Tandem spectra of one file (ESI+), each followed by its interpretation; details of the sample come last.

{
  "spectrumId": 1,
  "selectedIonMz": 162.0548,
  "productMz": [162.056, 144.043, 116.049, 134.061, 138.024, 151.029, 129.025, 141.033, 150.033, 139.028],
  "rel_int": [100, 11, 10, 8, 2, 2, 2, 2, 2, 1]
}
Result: Ion formula C9H8NO2+; adduct and structure open. A better scan would help confirm this. tR 1.6 min.

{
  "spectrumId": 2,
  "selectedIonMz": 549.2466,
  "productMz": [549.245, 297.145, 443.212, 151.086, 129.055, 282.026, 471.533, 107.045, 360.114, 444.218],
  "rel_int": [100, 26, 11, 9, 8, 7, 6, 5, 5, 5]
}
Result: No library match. No formula scored well. tR 1.7 min.

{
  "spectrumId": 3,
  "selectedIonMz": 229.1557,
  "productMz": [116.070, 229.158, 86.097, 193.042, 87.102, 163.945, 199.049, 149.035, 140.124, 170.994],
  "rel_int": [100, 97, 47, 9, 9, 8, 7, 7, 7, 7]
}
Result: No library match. Ranked ion formulas (unconfirmed): C11H21N2O3+ (score 0.24, explains 39%). Small ions: 116.070 C5H10NO2+, 86.097 C5H12N+. Possible markers: 86.097 (leucine or isoleucine immonium). tR 1.0 min.

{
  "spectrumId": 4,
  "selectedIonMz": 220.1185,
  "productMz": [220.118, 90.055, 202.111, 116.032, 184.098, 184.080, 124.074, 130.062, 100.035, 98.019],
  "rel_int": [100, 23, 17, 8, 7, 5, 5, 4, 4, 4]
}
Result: Tentatively pantothenic acid, CC(C)(CO)C(O)C(=O)NCCC(=O)O (C9H17NO5, [M+H]+). tR 0.6 min.

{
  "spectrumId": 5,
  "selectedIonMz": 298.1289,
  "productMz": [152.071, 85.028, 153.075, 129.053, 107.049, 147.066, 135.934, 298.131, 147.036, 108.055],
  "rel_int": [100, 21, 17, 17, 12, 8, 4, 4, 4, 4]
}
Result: Ion C14H20NO6+, likely [M+H]+ of C14H19NO6; structure open. tR 0.8 min.
Peak formulas, by exact mass: 298.131 C14H20NO6+ precursor; 152.071 C8H10NO2+; 147.066 C6H11O4+; 107.049 C7H7O+; 85.028 C4H5O2+
Possible structures for C14H19NO6 [M+H]+ (probability): 0.46 Marumoside A, CC1OC(Oc2ccc(CC(N)=O)cc2)C(O)C(O)C1O; 0.54 something else

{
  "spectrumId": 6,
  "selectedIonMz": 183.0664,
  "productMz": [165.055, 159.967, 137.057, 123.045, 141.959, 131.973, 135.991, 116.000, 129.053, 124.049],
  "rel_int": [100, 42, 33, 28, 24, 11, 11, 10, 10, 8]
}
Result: Ion formula C9H11O4+; adduct and structure open. A better scan would help confirm this. tR 1.2 min.

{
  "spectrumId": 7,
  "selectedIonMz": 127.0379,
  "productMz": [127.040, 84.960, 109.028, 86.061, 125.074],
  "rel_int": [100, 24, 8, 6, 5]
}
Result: Likely inorganic or metal-containing ion. A better scan would help confirm this. tR 0.7 min.

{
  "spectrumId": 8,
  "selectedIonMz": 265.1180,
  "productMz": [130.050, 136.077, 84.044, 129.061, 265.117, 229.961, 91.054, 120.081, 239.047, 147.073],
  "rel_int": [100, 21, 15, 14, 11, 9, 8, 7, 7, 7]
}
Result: Tentatively Phenylacetylglutamine, NC(=O)CCC(NC(=O)Cc1ccccc1)C(=O)O (C13H16N2O4, [M+H]+). Likely class: Carboxylic acids and derivatives. A better scan would help confirm this. tR 1.7 min.
Peak formulas, by exact mass: 265.117 C13H17N2O4+ precursor; 130.050 C5H8NO3+; 120.081 C8H10N+; 91.054 C7H7+; 84.044 C4H6NO+
Possible structures for C13H16N2O4 [M+H]+ (probability): 0.52 Phenylacetylglutamine, NC(=O)CCC(NC(=O)Cc1ccccc1)C(=O)O; 0.48 something else

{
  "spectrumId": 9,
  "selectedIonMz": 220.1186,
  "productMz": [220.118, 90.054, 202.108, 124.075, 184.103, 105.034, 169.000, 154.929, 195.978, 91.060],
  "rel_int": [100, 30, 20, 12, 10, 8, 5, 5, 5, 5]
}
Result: Ion C9H18NO5+, likely [M+H]+ of C9H17NO5; structure open. tR 0.6 min.

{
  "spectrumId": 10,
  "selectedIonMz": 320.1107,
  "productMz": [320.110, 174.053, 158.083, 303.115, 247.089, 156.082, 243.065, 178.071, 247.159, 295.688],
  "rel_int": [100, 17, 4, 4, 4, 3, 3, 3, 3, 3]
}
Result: Ion formula probably C14H19NNaO6+. tR 0.8 min.

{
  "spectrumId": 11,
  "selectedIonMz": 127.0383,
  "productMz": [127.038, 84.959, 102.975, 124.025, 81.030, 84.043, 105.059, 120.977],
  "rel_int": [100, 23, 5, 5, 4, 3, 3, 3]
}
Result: Likely inorganic or metal-containing ion. tR 0.7 min.

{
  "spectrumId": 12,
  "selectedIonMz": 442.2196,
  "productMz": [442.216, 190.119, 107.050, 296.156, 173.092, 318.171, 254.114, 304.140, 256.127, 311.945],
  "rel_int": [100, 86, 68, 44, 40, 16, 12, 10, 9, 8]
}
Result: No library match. No formula scored well. Small ions: 173.092 C7H13N2O3+, 107.050 C7H7O+. tR 0.9 min.

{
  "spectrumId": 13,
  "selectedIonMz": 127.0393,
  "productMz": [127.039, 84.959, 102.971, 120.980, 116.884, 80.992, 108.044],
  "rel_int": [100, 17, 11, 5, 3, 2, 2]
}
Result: Likely inorganic or metal-containing ion. tR 0.6 min.

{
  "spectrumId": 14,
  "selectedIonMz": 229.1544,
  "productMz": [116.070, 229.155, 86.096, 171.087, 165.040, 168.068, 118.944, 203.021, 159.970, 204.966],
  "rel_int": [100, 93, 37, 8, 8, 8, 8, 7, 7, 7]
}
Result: Ion C11H21N2O3+, likely [M+H]+ of C11H20N2O3; structure open. Likely class: Carboxylic acids and derivatives. tR 1.1 min.
Peak formulas, by exact mass: 229.155 C11H21N2O3+ precursor; 116.070 C5H10NO2+; 86.096 C5H12N+
Possible structures for C11H20N2O3 [M+H]+ (probability): 0.30 H-Ile-Pro-OH, CCC(C)C(N)C(=O)N1CCCC1C(=O)O; 0.06 Leucylproline, CC(C)CC(N)C(=O)N1CCCC1C(=O)O; 0.64 something else

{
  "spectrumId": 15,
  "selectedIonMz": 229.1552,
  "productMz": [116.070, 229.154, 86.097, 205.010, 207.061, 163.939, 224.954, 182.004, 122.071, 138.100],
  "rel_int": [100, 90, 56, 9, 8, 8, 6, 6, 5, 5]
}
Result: Ion C11H21N2O3+, likely [M+H]+ of C11H20N2O3; structure open. Likely class: Carboxylic acids and derivatives. A better scan would help confirm this. tR 1.0 min.
Peak formulas, by exact mass: 229.154 C11H21N2O3+ precursor; 116.070 C5H10NO2+; 86.097 C5H12N+
Possible structures for C11H20N2O3 [M+H]+ (probability): 0.32 Leucylproline, CC(C)CC(N)C(=O)N1CCCC1C(=O)O; 0.13 H-Ile-Pro-OH, CCC(C)C(N)C(=O)N1CCCC1C(=O)O; 0.55 something else

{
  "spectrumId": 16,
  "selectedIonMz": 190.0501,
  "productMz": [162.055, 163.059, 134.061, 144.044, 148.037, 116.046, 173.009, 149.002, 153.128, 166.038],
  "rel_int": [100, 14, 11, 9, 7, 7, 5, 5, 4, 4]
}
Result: Likely Kynurenic acid, O=C(O)c1cc(=O)c2ccccc2[nH]1 (C10H7NO3, [M+H]+). Likely class: Quinolines and derivatives. tR 1.6 min.
Peak formulas, by exact mass: 162.055 C9H8NO2+; 144.044 C9H6NO+; 134.061 C8H8NO+
Possible structures for C10H7NO3 [M+H]+ (probability): 0.78 Kynurenic acid, O=C(O)c1cc(=O)c2ccccc2[nH]1; 0.05 8-hydroxy-2-quinolinecarboxylic acid, O=C(O)c1ccc2cccc(O)c2n1; 0.17 something else

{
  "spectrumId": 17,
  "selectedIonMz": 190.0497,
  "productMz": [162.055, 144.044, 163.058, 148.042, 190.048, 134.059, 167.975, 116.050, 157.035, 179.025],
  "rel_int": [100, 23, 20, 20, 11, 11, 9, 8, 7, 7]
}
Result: Likely Kynurenic acid, O=C(O)c1cc(=O)c2ccccc2[nH]1 (C10H7NO3, [M+H]+). Likely class: Quinolines and derivatives. A better scan would help confirm this. tR 1.6 min.
Peak formulas, by exact mass: 190.048 C10H8NO3+ precursor; 162.055 C9H8NO2+; 144.044 C9H6NO+; 134.059 C8H8NO+; 116.050 C8H6N+
Possible structures for C10H7NO3 [M+H]+ (probability): 0.74 Kynurenic acid, O=C(O)c1cc(=O)c2ccccc2[nH]1; 0.05 8-hydroxy-2-quinolinecarboxylic acid, O=C(O)c1ccc2cccc(O)c2n1; 0.21 something else

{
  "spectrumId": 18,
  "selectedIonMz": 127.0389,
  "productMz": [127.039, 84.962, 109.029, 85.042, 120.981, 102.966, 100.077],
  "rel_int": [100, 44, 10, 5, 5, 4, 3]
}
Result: Ion formula probably C6H7O3+. tR 0.7 min.

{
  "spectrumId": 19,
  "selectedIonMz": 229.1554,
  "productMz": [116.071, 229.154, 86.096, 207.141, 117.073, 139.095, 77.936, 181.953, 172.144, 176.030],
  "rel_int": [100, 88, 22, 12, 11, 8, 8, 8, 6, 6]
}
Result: Ion C11H21N2O3+, likely [M+H]+ of C11H20N2O3; structure open. Likely class: Carboxylic acids and derivatives. A better scan would help confirm this. tR 1.0 min.
Peak formulas, by exact mass: 229.154 C11H21N2O3+ precursor; 116.071 C5H10NO2+; 86.096 C5H12N+
Possible structures for C11H20N2O3 [M+H]+ (probability): 0.17 H-Ile-Pro-OH, CCC(C)C(N)C(=O)N1CCCC1C(=O)O; 0.13 Leucylproline, CC(C)CC(N)C(=O)N1CCCC1C(=O)O; 0.70 something else

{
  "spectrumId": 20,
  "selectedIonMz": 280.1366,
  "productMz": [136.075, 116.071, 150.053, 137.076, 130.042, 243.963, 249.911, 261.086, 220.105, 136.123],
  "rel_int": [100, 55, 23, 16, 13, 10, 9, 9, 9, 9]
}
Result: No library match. Ranked ion formulas (unconfirmed): C15H22NO2S+ (score 0.17, explains 36%). Small ions: 116.071 C5H10NO2+. tR 0.7 min.

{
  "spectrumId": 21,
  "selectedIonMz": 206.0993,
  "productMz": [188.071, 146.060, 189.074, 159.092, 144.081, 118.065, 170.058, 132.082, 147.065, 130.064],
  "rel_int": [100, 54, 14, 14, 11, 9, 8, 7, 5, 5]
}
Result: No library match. No formula scored well. Small ions: 144.081 C10H10N+, 132.082 C9H10N+, 118.065 C8H8N+. tR 0.9 min.

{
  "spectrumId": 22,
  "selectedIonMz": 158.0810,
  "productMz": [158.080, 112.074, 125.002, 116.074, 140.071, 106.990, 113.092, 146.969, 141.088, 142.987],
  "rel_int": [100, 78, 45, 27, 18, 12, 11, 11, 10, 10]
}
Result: Ion formula C7H12NO3+; adduct and structure open. A better scan would help confirm this. tR 0.6 min.

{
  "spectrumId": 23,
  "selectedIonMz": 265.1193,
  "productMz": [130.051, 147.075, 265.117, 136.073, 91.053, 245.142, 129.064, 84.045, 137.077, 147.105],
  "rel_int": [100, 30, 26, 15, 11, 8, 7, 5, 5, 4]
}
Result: Tentatively Phenylacetylglutamine, NC(=O)CCC(NC(=O)Cc1ccccc1)C(=O)O (C13H16N2O4, [M+H]+). A better scan would help confirm this. tR 1.7 min.
Peak formulas, by exact mass: 265.117 C13H17N2O4+ precursor; 130.051 C5H8NO3+; 84.045 C4H6NO+
Possible structures for C13H16N2O4 [M+H]+ (probability): 0.52 Phenylacetylglutamine, NC(=O)CCC(NC(=O)Cc1ccccc1)C(=O)O; 0.48 something else

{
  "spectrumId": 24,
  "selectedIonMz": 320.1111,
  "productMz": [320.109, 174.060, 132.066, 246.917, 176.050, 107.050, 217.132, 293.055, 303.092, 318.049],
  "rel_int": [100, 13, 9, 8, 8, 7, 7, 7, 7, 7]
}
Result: Ion formula C14H19NNaO6+; adduct and structure open. Another ion of the same compound would help confirm this. tR 0.8 min.

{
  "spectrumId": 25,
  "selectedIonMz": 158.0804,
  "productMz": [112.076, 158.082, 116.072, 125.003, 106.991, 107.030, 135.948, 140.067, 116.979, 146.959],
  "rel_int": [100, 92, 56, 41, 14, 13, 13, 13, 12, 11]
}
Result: Ion formula probably C7H12NO3+. A better scan would help confirm this. tR 0.6 min.

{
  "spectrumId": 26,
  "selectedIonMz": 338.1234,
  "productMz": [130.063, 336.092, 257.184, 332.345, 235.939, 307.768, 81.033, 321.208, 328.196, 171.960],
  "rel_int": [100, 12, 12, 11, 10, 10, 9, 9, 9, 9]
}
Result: Ion formula probably C16H20NO7+. A better scan would help confirm this. tR 1.7 min.
Peak formulas, by exact mass: 81.033 C5H5O+

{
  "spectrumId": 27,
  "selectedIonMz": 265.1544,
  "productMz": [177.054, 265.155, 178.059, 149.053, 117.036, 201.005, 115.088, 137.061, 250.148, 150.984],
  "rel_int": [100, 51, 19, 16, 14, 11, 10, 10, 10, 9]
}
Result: [M+H]+ of C14H20N2O3; probably Feruloylputrescine, COc1cc(C=CC(=O)NCCCCN)ccc1O or a near isomer. Likely class: Cinnamic acids and derivatives. tR 1.1 min.
Peak formulas, by exact mass: 265.155 C14H21N2O3+ precursor; 177.054 C10H9O3+
Possible structures for C14H20N2O3 [M+H]+ (probability): 0.45 Feruloylputrescine, COc1cc(C=CC(=O)NCCCCN)ccc1O; 0.20 COc1ccc(C=CC(=O)NCCCCN)cc1O; 0.35 something else

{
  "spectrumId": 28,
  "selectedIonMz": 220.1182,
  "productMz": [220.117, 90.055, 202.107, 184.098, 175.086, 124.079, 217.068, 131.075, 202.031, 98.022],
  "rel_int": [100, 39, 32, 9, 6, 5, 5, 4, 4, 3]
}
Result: Likely pantothenic acid, CC(C)(CO)C(O)C(=O)NCCC(=O)O (C9H17NO5, [M+H]+). Likely class: Organooxygen compounds. A better scan would help confirm this. tR 0.6 min.
Peak formulas, by exact mass: 220.117 C9H18NO5+ precursor; 202.107 C9H16NO4+; 184.098 C9H14NO3+; 90.055 C3H8NO2+
Possible structures for C9H17NO5 [M+H]+ (probability): 0.86 pantothenic acid, CC(C)(CO)C(O)C(=O)NCCC(=O)O; 0.14 something else

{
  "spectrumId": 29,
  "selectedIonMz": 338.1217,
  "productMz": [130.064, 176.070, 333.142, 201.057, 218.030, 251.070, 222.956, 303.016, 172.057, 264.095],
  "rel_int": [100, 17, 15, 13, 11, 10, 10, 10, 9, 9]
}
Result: Ion formula probably C16H20NO7+. A better scan would help confirm this. tR 1.1 min.
Peak formulas, by exact mass: 218.030 C7H8NO7+; 176.070 C10H10NO2+

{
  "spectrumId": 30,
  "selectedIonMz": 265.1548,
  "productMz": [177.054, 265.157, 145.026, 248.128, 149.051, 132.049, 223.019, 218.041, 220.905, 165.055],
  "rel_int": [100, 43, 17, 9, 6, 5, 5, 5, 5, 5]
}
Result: [M+H]+ of C14H20N2O3; a weak lead is Feruloylputrescine, COc1cc(C=CC(=O)NCCCCN)ccc1O or something close to it. tR 1.1 min.
Peak formulas, by exact mass: 265.157 C14H21N2O3+ precursor; 248.128 C14H18NO3+; 177.054 C10H9O3+; 165.055 C9H9O3+
Possible structures for C14H20N2O3 [M+H]+ (probability): 0.45 Feruloylputrescine, COc1cc(C=CC(=O)NCCCCN)ccc1O; 0.06 COc1ccc(C=CC(=O)NCCCCN)cc1O; 0.49 something else

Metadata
Species: Homo sapiens
Mass spectrometer: impact
Time: day 18
Method: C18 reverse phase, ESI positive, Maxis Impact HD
Extract: ethanol-water (9:1)
Clinical group: healthy
Material: feces
Title: Malawi Legume Study
Keywords: Stool, metabolomics
Repository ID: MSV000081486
